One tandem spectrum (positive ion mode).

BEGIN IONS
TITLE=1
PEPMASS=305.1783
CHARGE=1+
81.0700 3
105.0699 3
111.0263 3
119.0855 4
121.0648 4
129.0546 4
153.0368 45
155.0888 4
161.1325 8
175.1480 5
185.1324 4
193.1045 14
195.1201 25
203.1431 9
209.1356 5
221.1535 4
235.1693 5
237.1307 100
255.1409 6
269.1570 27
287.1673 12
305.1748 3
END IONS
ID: Losses from the precursor: H2O to 287.1673, 2 H2O to 269.1570. Tentative formulas, best first: C15H29O4S+ (score 0.90, explains 100%). The first would be C15H28O4S as [M+H]+. Assuming C15H29O4S+: fragment formulas: 287.1673 C15H27O3S+, 269.1570 C15H25O2S+, 255.1409 C14H23O2S+, 237.1307 C14H21OS+, 235.1693 C15H23O2+, 221.1535 C14H21O2+, 209.1356 C13H21S+, 203.1431 C14H19O+, 195.1201 C12H19S+, 193.1045 C12H17S+, 185.1324 C14H17+, 175.1480 C13H19+, 161.1325 C12H17+, 155.0888 C9H15S+, 153.0368 C8H9OS+, 119.0855 C9H11+. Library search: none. It comes off at 9.4 min.

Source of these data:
Source given for the study: environmental samples
Acquired on: Q Exactive
Study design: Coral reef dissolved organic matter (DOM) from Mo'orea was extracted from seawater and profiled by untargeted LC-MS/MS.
Material: seawater DOM (PPL extract)
Method: Q Exactive LC-MS/MS, PPL extract
Setting: coral reef, Mo'orea
Title: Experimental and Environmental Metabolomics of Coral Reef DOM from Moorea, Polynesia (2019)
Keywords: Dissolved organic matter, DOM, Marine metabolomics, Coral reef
